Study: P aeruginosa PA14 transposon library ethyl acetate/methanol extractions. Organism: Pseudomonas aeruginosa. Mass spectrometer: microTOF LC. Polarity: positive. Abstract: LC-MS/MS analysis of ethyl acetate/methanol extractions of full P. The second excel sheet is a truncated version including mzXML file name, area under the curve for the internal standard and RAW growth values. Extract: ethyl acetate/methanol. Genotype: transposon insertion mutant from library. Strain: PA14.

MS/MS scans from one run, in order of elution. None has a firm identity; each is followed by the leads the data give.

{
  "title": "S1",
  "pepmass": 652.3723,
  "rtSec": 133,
  "msms": [[86.094,12],[208.113,7,"C15H14N+"],[211.142,6],[217.120,41],[276.175,8],[314.168,100],[315.174,24],[321.192,9],[323.180,6],[339.204,27],[427.249,8],[453.216,6],[488.451,7],[634.367,6]]
}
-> Ion C30H50N7O9+, likely [M+H]+ of C30H49N7O9; structure open. A better scan would help confirm this.
Candidates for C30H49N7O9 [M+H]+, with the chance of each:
  0.11 CC(C)CC(NC(=O)C1CCCN1C(=O)C(N)CCC(N)=O)C(=O)N1CCCC1C(=O)N1CCCC1C(=O)NC(C(=O)O)C(C)O (in silico)
  0.89 other

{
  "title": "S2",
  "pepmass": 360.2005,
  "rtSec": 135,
  "msms": [[86.097,21,"C5H12N+"],[88.034,8],[116.073,8],[126.056,8,"C6H8NO2+"],[132.104,8],[146.089,7],[176.120,7],[181.060,21,"C8H9N2O3+"],[183.151,7,"C10H19N2O+"],[209.085,16],[229.152,100],[230.155,14],[244.154,7],[248.129,8]]
}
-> Ion formula probably C13H26N7O5+. This spectrum alone may not be enough to confirm it.

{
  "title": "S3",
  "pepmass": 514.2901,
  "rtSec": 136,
  "msms": [[127.084,33],[155.082,34,"C7H11N2O2+"],[169.134,27,"C9H17N2O+"],[187.072,17,"C7H11N2O4+"],[197.125,30,"C5H17N4O4+"],[229.143,17],[243.134,37,"C11H19N2O4+"],[256.137,31,"C9H22NO7+"],[261.147,15],[284.126,100,"C12H18N3O5+"],[302.136,35,"C12H20N3O6+"],[383.187,21],[415.217,60,"C18H31N4O7+"],[416.226,25]]
}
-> Ion C23H40N5O8+, likely [M+H]+ of C23H39N5O8; structure open. A better scan would help confirm this.

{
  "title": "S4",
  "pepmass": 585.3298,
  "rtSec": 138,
  "msms": [[70.064,20,"C4H8N+"],[181.095,16],[183.150,41,"C10H19N2O+"],[184.144,13,"C9H18N3O+"],[211.142,17],[226.119,100,"C10H16N3O3+"],[227.106,20],[241.085,17],[321.184,13],[355.160,46],[357.186,19],[468.238,23,"C22H34N3O8+"],[472.254,28],[473.242,13,"C24H33N4O6+"]]
}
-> Ion C26H45N6O9+, likely [M+H]+ of C26H44N6O9; structure open. A better scan would help confirm this.
Candidates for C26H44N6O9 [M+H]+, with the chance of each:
  0.06 CCC(C)C(N)C(=O)N1CCCC1C(=O)NC(CCC(N)=O)C(=O)NC(CCC(=O)O)C(=O)NC(C(=O)O)C(C)C (in silico)
  0.04 CC(C)CC(N)C(=O)N1CCCC1C(=O)NC(CCC(N)=O)C(=O)NC(CCC(=O)O)C(=O)NC(C(=O)O)C(C)C (in silico)
  0.90 other

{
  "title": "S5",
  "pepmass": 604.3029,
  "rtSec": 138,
  "msms": [[136.074,45],[169.134,69,"C9H17N2O+"],[197.129,51,"C10H17N2O2+"],[227.103,71,"C10H15N2O4+"],[229.121,27,"C15H17O2+"],[233.127,56],[244.134,25,"C15H18NO2+"],[261.125,99],[326.171,100],[360.193,46],[441.233,37],[461.241,30],[489.232,66,"C24H33N4O7+"],[604.301,24,"C29H42N5O9+ precursor"]]
}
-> [M+H]+ of C29H41N5O9; a weak lead is beta-casochemotide-1, CC(C)C(NC(=O)C1CCCN1C(=O)C(N)Cc1ccc(O)cc1)C(=O)NC(CCC(=O)O)C(=O)N1CCCC1C(=O)O or something close to it. A better scan would help confirm this.
Candidates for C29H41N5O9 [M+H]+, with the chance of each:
  0.37 beta-casochemotide-1, CC(C)C(NC(=O)C1CCCN1C(=O)C(N)Cc1ccc(O)cc1)C(=O)NC(CCC(=O)O)C(=O)N1CCCC1C(=O)O
  0.63 other

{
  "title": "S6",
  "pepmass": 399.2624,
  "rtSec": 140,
  "msms": [[70.066,6,"C4H8N+"],[86.096,5,"C5H12N+"],[120.080,7,"C8H10N+"],[143.120,10],[155.083,9,"C7H11N2O2+"],[166.058,4],[183.148,18,"C10H19N2O+"],[184.157,5],[195.079,5],[225.133,5,"C10H17N4O2+"],[229.154,100,"C11H21N2O3+"],[230.159,14],[266.120,9],[267.124,6,"C14H19O5+"]]
}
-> Ion formula probably C19H35N4O5+.
Candidates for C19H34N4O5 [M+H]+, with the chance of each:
  0.21 CCC(C)C(NC(=O)C1CCCN1C(=O)C(NC(=O)C(C)N)C(C)C)C(=O)O
  0.79 other

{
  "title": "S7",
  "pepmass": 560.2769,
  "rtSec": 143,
  "msms": [[70.063,2],[120.080,5,"C8H10N+"],[141.103,13,"C7H13N2O+"],[169.096,28,"C8H13N2O2+"],[217.132,7,"C13H17N2O+"],[227.105,3],[245.114,100,"C10H17N2O5+"],[246.117,12],[298.152,4],[316.163,10],[360.197,2],[392.182,7],[413.222,3]]
}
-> Likely CC(N)C(=O)N1CCCC1C(=O)NC(Cc1ccccc1)C(=O)N1CCCC1C(=O)NC(CCC(=O)O)C(=O)O or a close isomer (C27H37N5O8, [M+H]+). Likely class: Polypeptides.
Candidates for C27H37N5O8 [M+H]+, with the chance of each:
  0.78 CC(N)C(=O)N1CCCC1C(=O)NC(Cc1ccccc1)C(=O)N1CCCC1C(=O)NC(CCC(=O)O)C(=O)O
  0.22 other

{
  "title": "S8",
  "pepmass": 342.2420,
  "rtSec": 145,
  "msms": [[70.064,16,"C4H8N+"],[86.095,21,"C5H12N+"],[102.049,5],[110.069,9],[118.059,5,"C3H8N3O2+"],[144.101,5,"C7H14NO2+"],[161.069,5,"C9H9N2O+"],[181.072,5],[221.134,5],[229.155,100,"C11H21N2O3+"],[230.161,17],[245.125,5],[269.096,6],[272.126,5]]
}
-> [M+H]+ of C17H31N3O4; a weak lead is diprotin A, CCC(C)C(N)C(=O)N1CCCC1C(=O)NC(C(=O)O)C(C)CC or something close to it.
Candidates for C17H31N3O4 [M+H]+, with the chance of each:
  0.22 diprotin A, CCC(C)C(N)C(=O)N1CCCC1C(=O)NC(C(=O)O)C(C)CC
  0.78 other

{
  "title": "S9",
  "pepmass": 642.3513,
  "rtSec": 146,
  "msms": [[115.086,10,"C5H11N2O+"],[198.123,20,"C9H16N3O2+"],[226.118,100,"C10H16N3O3+"],[227.119,11],[312.154,13],[314.175,10],[355.162,40],[356.162,8],[357.171,10],[375.181,10],[455.209,19],[472.237,75],[473.241,14],[474.233,11]]
}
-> Ion formula probably C28H48N7O10+. A better scan would help confirm this.

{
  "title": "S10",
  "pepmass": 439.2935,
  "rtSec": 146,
  "msms": [[70.063,11],[167.158,13],[170.062,10,"C11H8NO+"],[183.149,75,"C10H19N2O+"],[211.141,100,"C6H19N4O4+"],[213.121,18,"C5H17N4O5+"],[217.116,24,"C9H17N2O4+"],[229.153,85,"C11H21N2O3+"],[230.146,26],[233.053,10,"C11H9N2O4+"],[244.168,11],[315.669,12],[326.204,83,"C16H28N3O4+"],[342.117,10]]
}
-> Ion formula probably C22H39N4O5+.
Candidates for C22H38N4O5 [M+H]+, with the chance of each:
  0.05 CC(C)CC(N)C(=O)N1CCCC1C(=O)N1CCCC1C(=O)NC(CC(C)C)C(=O)O
  0.04 CCC(C)C(N)C(=O)N1CCCC1C(=O)N1CCCC1C(=O)NC(C(=O)O)C(C)CC (in silico)
  0.03 CCC(C)C(NC(=O)C1CCCN1C(=O)C1CCCN1C(=O)C(N)CC(C)C)C(=O)O (in silico)
  0.88 other

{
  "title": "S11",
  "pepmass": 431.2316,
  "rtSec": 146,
  "msms": [[116.073,9],[141.103,9,"C7H13N2O+"],[156.069,10],[159.087,21,"C5H11N4O2+"],[167.119,9,"C9H15N2O+"],[169.096,100,"C8H13N2O2+"],[216.140,11,"C14H18NO+"],[217.133,49,"C13H17N2O+"],[245.129,24,"C14H17N2O2+"],[247.116,9],[253.093,9,"C10H13N4O4+"],[263.141,15],[283.115,9],[297.133,8,"C16H17N4O2+"]]
}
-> Ion C22H31N4O5+, likely [M+H]+ of C22H30N4O5; structure open. Likely class: Polypeptides. A better scan would help confirm this.
Candidates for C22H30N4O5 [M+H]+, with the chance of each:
  0.17 CC(N)C(=O)N1CCCC1C(=O)NC(Cc1ccccc1)C(=O)N1CCCC1C(=O)O (in silico)
  0.83 other

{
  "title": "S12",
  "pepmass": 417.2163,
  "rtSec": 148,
  "msms": [[70.064,20,"C4H8N+"],[82.057,7],[104.055,8],[116.071,16,"C5H10NO2+"],[120.080,24,"C8H10N+"],[121.091,6],[127.083,47],[155.081,100,"C7H11N2O2+"],[211.147,8,"C16H19+"],[217.130,10,"C8H17N4O3+"],[244.162,14],[245.131,6],[274.162,9,"C13H24NO5+"],[302.153,10]]
}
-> Ion formula probably C21H29N4O5+.
Candidates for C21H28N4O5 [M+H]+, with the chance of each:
  0.22 NC(Cc1ccccc1)C(=O)N1CCCC1C(=O)NCC(=O)N1CCCC1C(=O)O
  0.03 NCC(=O)N1CCCC1C(=O)NC(Cc1ccccc1)C(=O)N1CCCC1C(=O)O (in silico)
  0.75 other

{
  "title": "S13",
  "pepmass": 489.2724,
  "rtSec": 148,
  "msms": [[70.066,22,"C4H8N+"],[86.094,21],[116.071,16,"C5H10NO2+"],[136.071,17,"C3H10N3O3+"],[183.148,46,"C10H19N2O+"],[211.143,28,"C11H19N2O2+"],[233.129,100,"C13H17N2O2+"],[234.133,42],[261.122,45],[262.118,16,"C13H16N3O3+"],[263.140,35],[279.136,40],[376.188,19],[377.188,13,"C23H25N2O3+"]]
}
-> Ion C25H37N4O6+, likely [M+H]+ of C25H36N4O6; structure open. A better scan would help confirm this.
Candidates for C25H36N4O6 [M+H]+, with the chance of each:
  0.24 CC(C)CC(N)C(=O)N1CCCC1C(=O)NC(Cc1ccc(O)cc1)C(=O)N1CCCC1C(=O)O
  0.04 CCC(C)C(N)C(=O)N1CCCC1C(=O)NC(Cc1ccc(O)cc1)C(=O)N1CCCC1C(=O)O (in silico)
  0.72 other

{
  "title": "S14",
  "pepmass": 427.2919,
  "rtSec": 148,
  "msms": [[72.081,8,"C4H10N+"],[86.096,15,"C5H12N+"],[140.067,5],[169.134,23,"C9H17N2O+"],[183.147,44],[185.163,9,"C10H21N2O+"],[197.127,24,"C10H17N2O2+"],[211.143,36,"C11H19N2O2+"],[212.148,6],[215.140,100,"C10H19N2O3+"],[216.139,19,"C14H18NO+"],[229.152,7],[244.138,6],[310.204,12]]
}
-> Ion C21H39N4O5+, likely [M+H]+ of C21H38N4O5; structure open.
Candidates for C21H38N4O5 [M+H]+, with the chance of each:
  0.23 CC(C)CC(NC(=O)C(N)C(C)C)C(=O)N1CCCC1C(=O)NC(C(=O)O)C(C)C
  0.09 CCC(C)C(NC(=O)C(N)C(C)C)C(=O)N1CCCC1C(=O)NC(C(=O)O)C(C)C (in silico)
  0.68 other

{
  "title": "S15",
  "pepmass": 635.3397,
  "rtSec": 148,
  "msms": [[115.039,13,"C5H7O3+"],[184.152,11],[196.059,14],[217.121,52],[229.163,9],[245.120,11],[263.138,13,"C14H19N2O3+"],[277.086,12],[296.159,15],[314.172,100],[315.167,16],[341.184,12],[360.182,12,"C20H26NO5+"],[419.221,9]]
}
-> Ion formula probably C30H47N6O9+. A better scan would help confirm this.

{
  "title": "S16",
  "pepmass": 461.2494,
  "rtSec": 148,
  "msms": [[70.062,6],[104.050,9,"C7H6N+"],[157.095,30],[158.098,7],[169.131,21],[197.125,12,"C5H17N4O4+"],[204.083,6],[205.097,6,"C11H13N2O2+"],[229.153,100,"C11H21N2O3+"],[230.157,21],[263.139,71,"C14H19N2O3+"],[281.244,6,"C18H33O2+"],[360.191,38],[361.191,16]]
}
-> Ion formula probably C20H37N4O6S+. A better scan would help confirm this.
Candidates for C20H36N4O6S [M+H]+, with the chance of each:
  0.08 CCC(C)C(NC(=O)C1CCCN1C(=O)C(CCSC)NC(=O)C(N)C(C)O)C(=O)O (in silico)
  0.04 CSCCC(NC(=O)C(N)C(C)O)C(=O)N1CCCC1C(=O)NC(CC(C)C)C(=O)O (in silico)
  0.88 other

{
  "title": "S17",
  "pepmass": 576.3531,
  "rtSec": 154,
  "msms": [[110.071,33,"C5H8N3+"],[116.072,23,"C5H10NO2+"],[178.127,20],[183.146,42],[211.144,45,"C11H19N2O2+"],[223.155,100],[229.154,32,"C11H21N2O3+"],[238.130,11],[245.122,18],[251.148,63],[252.151,15],[326.205,11],[461.276,14,"C24H37N4O5+"],[576.348,17,"C28H46N7O6+ precursor"]]
}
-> Ion C28H46N7O6+, likely [M+H]+ of C28H45N7O6; structure open. A better scan would help confirm this.
Candidates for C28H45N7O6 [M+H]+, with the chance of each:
  0.30 CC(C)CC(NC(=O)C1CCCN1C(=O)C(CC(C)C)NC(=O)C(N)Cc1cnc[nH]1)C(=O)N1CCCC1C(=O)O
  0.03 CCC(C)C(NC(=O)C1CCCN1C(=O)C(NC(=O)C(N)Cc1cnc[nH]1)C(C)CC)C(=O)N1CCCC1C(=O)O (in silico)
  0.03 CCC(C)C(NC(=O)C(N)Cc1cnc[nH]1)C(=O)N1CCCC1C(=O)NC(CC(C)C)C(=O)N1CCCC1C(=O)O (in silico)
  0.64 other

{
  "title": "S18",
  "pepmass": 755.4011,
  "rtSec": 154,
  "msms": [[167.083,14,"C8H11N2O2+"],[184.114,5],[195.075,6],[212.102,74,"C9H14N3O3+"],[229.154,100],[230.144,6],[309.147,8],[316.142,14],[327.172,6],[413.205,11],[440.250,56],[441.256,20],[482.221,7],[739.361,6,"C32H51N8O12+"]]
}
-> Ion C33H55N8O12+, likely [M+H]+ of C33H54N8O12; structure open. A better scan would help confirm this.

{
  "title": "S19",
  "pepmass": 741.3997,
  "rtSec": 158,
  "msms": [[116.073,14],[155.080,37],[183.147,34],[217.134,15,"C13H17N2O+"],[230.113,100],[245.125,16],[337.224,36],[365.217,33],[484.287,41],[485.289,17],[497.261,15],[512.286,44],[513.282,15],[741.393,66,"C36H53N8O9+ precursor"]]
}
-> [M+H]+ of C36H52N8O9; a weak lead is CCC(C)C(NC(=O)C1CCCN1C(=O)CNC(=O)C1CCCN1C(=O)C(N)Cc1ccccc1)C(=O)N1CCCC1C(=O)NC(CC(N)=O)C(=O)O or something close to it.
Candidates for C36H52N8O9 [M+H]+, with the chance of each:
  0.60 CCC(C)C(NC(=O)C1CCCN1C(=O)CNC(=O)C1CCCN1C(=O)C(N)Cc1ccccc1)C(=O)N1CCCC1C(=O)NC(CC(N)=O)C(=O)O
  0.03 CC(C)CC(NC(=O)C1CCCN1C(=O)CNC(=O)C1CCCN1C(=O)C(N)Cc1ccccc1)C(=O)N1CCCC1C(=O)NC(CC(N)=O)C(=O)O (in silico)
  0.37 other

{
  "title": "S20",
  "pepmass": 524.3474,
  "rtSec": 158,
  "msms": [[86.094,10],[116.068,17],[169.133,79,"C9H17N2O+"],[170.139,14],[185.164,50,"C10H21N2O+"],[197.129,100,"C10H17N2O2+"],[198.124,10,"C9H16N3O2+"],[213.158,21],[215.141,27],[229.148,19],[310.215,24,"C16H28N3O3+"],[312.186,40,"C10H26N5O6+"],[313.196,12],[326.208,11,"C16H28N3O4+"]]
}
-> [M+H]+ of C26H45N5O6; a weak lead is CC(C)CC(NC(=O)C(N)C(C)C)C(=O)N1CCCC1C(=O)NC(C(=O)N1CCCC1C(=O)O)C(C)C or something close to it. Likely class: Polypeptides. A better scan would help confirm this.
Candidates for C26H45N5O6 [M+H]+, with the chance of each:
  0.53 CC(C)CC(NC(=O)C(N)C(C)C)C(=O)N1CCCC1C(=O)NC(C(=O)N1CCCC1C(=O)O)C(C)C
  0.03 CCC(C)C(NC(=O)C(N)C(C)C)C(=O)N1CCCC1C(=O)NC(C(=O)N1CCCC1C(=O)O)C(C)C (in silico)
  0.44 other

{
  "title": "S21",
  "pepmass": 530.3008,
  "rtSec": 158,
  "msms": [[70.065,15,"C4H8N+"],[127.089,9],[144.101,7,"C7H14NO2+"],[155.080,23],[183.147,7],[217.134,23,"C13H17N2O+"],[229.154,100,"C11H21N2O3+"],[230.163,7],[245.129,10,"C14H17N2O2+"],[284.115,12],[302.154,8],[383.230,28],[384.222,8],[530.296,10,"C27H40N5O6+ precursor"]]
}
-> [M+H]+ of C27H39N5O6; a weak lead is CCC(C)C(NC(=O)C1CCCN1C(=O)CNC(=O)C1CCCN1C(=O)C(N)Cc1ccccc1)C(=O)O or something close to it. A better scan would help confirm this.
Candidates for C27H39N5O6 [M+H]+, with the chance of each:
  0.33 CCC(C)C(NC(=O)C1CCCN1C(=O)CNC(=O)C1CCCN1C(=O)C(N)Cc1ccccc1)C(=O)O
  0.07 CC(C)CC(NC(=O)C1CCCN1C(=O)CNC(=O)C1CCCN1C(=O)C(N)Cc1ccccc1)C(=O)O (in silico)
  0.03 CCC(C)C(NC(=O)C1CCCN1C(=O)C(Cc1ccccc1)NC(=O)C1CCCN1C(=O)CN)C(=O)O
  0.57 other

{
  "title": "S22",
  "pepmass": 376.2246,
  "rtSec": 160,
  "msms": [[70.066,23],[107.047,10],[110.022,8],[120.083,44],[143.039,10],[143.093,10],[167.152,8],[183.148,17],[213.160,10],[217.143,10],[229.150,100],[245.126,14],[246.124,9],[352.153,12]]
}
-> Ion C20H30N3O4+, likely [M+H]+ of C20H29N3O4; structure open. Much of the strong signal is not assigned to this ion.

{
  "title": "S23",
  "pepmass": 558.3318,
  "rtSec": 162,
  "msms": [[70.061,5],[120.083,3],[126.052,4],[166.087,3],[171.144,4],[195.110,5],[199.144,4,"C10H19N2O2+"],[229.155,2],[263.138,100,"C14H19N2O3+"],[264.139,9],[265.143,3],[360.191,91],[361.195,24],[362.190,4]]
}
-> Likely CC(C)C(N)C(=O)NC(C(=O)N1CCCC1C(=O)N1CCCC1C(=O)NC(Cc1ccccc1)C(=O)O)C(C)C or a close isomer (C29H43N5O6, [M+H]+).
Candidates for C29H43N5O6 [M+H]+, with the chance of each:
  0.77 CC(C)C(N)C(=O)NC(C(=O)N1CCCC1C(=O)N1CCCC1C(=O)NC(Cc1ccccc1)C(=O)O)C(C)C
  0.23 other

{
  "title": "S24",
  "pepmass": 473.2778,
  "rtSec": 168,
  "msms": [[70.064,12,"C4H8N+"],[120.084,7],[130.080,9],[178.080,5],[183.148,8,"C10H19N2O+"],[217.134,34,"C13H17N2O+"],[218.135,8],[229.154,100,"C11H21N2O3+"],[230.157,21],[231.150,6,"C14H19N2O+"],[233.092,5,"C12H13N2O3+"],[245.129,6,"C14H17N2O2+"],[247.066,5],[263.137,8]]
}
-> Ion C25H37N4O5+, likely [M+H]+ of C25H36N4O5; structure open. Likely class: Polypeptides. A better scan would help confirm this.
Candidates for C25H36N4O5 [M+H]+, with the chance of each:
  0.15 CCC(C)C(NC(=O)C1CCCN1C(=O)C(Cc1ccccc1)NC(=O)C1CCCN1)C(=O)O (in silico)
  0.03 CC(C)CC(NC(=O)C1CCCN1C(=O)C(Cc1ccccc1)NC(=O)C1CCCN1)C(=O)O (in silico)
  0.82 other

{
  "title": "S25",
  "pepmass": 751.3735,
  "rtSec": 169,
  "msms": [[166.085,27],[181.097,20,"C9H13N2O2+"],[197.132,21,"C15H17+"],[199.108,17,"C9H15N2O3+"],[233.127,29],[261.127,50,"C19H17O+"],[263.138,62,"C14H19N2O3+"],[326.171,37],[360.196,40],[374.170,24],[461.238,28],[489.231,100],[490.238,35],[751.372,50,"C38H51N6O10+ precursor"]]
}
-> Ion formula probably C38H51N6O10+. A better scan would help confirm this.
Candidates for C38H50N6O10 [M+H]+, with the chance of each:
  0.42 CC(C)C(NC(=O)C1CCCN1C(=O)C(N)Cc1ccc(O)cc1)C(=O)NC(CCC(=O)O)C(=O)N1CCCC1C(=O)NC(Cc1ccccc1)C(=O)O
  0.58 other

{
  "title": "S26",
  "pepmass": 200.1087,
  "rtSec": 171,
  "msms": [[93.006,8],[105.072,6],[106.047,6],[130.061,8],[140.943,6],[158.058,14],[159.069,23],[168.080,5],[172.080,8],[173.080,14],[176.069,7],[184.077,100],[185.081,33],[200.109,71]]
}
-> Likely calcium adduct ion: CaC9H20O2+.

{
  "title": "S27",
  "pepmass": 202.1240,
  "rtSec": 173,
  "msms": [[91.050,4],[92.060,6],[117.051,4],[120.046,5,"C7H6NO+"],[130.069,8],[158.057,5],[158.901,4],[159.068,100],[160.074,25],[161.080,5],[175.056,4],[184.075,11],[186.082,5],[202.122,100,"C13H16NO+ precursor"]]
}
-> Ion formula probably C13H16NO+. A better scan would help confirm this.
Candidates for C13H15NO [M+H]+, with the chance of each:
  0.40 2-butyl-1H-quinolin-4-one, CCCCc1cc(=O)c2ccccc2[nH]1
  0.04 2-(2-methylpropyl)-1H-quinolin-4-one, CC(C)Cc1cc(=O)c2ccccc2[nH]1
  0.56 other

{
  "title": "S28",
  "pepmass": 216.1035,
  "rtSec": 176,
  "msms": [[120.041,7],[147.062,6],[154.065,6,"C11H8N+"],[162.053,21],[170.062,7,"C11H8NO+"],[172.077,8,"C11H10NO+"],[173.083,11],[182.095,7],[183.070,9],[184.072,22],[186.050,29],[198.091,100,"C13H12NO+"],[199.099,13],[216.105,29]]
}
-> Ion C13H14NO2+, likely [M+H]+ of C13H13NO2; structure open.

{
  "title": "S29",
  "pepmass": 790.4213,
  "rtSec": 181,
  "msms": [[136.074,15],[155.081,25,"C7H11N2O2+"],[217.130,9,"C8H17N4O3+"],[229.154,61,"C11H21N2O3+"],[233.127,19,"C13H17N2O2+"],[245.126,11],[261.122,27],[286.173,22],[383.230,100],[384.230,32],[408.192,14],[530.298,14],[627.357,9],[790.413,25,"C41H56N7O9+ precursor"]]
}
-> Likely CCC(C)C(NC(=O)C1CCCN1C(=O)CNC(=O)C1CCCN1C(=O)C(Cc1ccccc1)NC(=O)C1CCCN1C(=O)C(N)Cc1ccc(O)cc1)C(=O)O or a close isomer (C41H55N7O9, [M+H]+).
Candidates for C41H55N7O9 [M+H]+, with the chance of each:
  0.71 CCC(C)C(NC(=O)C1CCCN1C(=O)CNC(=O)C1CCCN1C(=O)C(Cc1ccccc1)NC(=O)C1CCCN1C(=O)C(N)Cc1ccc(O)cc1)C(=O)O
  0.29 other
